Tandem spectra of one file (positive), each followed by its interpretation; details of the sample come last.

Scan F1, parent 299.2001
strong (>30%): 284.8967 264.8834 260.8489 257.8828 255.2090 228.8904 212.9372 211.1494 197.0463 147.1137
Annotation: The ion is C20H27O2+. A better scan would help confirm this. Some main peaks are unassigned, so the spectrum may be mixed. It comes off at 56 s.

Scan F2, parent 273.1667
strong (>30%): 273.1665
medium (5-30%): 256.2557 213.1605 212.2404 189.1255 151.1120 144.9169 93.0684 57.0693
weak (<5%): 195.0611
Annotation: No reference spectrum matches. Formula: undetermined. Fragments with one fitting formula: 57.0693 C4H9+. It comes off at 59 s.

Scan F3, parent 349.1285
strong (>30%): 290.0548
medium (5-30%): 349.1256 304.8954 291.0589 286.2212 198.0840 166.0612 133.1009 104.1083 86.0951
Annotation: Tentatively C[N+](C)(C)CCOP(=O)([O-])OP(=O)([O-])OCC[N+](C)(C)C (C10H26N2O7P2, [M+H]+). A better scan would help confirm this. Estimated probability 0.51. It comes off at 62 s.
Candidates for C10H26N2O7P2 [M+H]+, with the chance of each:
C[N+](C)(C)CCOP(=O)([O-])OP(=O)([O-])OCC[N+](C)(C)C: 51%
not listed: 49%
Peaks:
133.1009 C10H13+
290.0548 C7H18NO7P2+ (C3H9N lost)
349.1256 C10H27N2O7P2+ precursor

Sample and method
Organism: Tunicata
Acquired on: 6545 Q-TOF LC/MS
Preparation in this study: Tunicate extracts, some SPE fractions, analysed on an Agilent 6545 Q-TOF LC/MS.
Material: tunicate
Method: Agilent 6545 Q-TOF LC/MS
Dataset: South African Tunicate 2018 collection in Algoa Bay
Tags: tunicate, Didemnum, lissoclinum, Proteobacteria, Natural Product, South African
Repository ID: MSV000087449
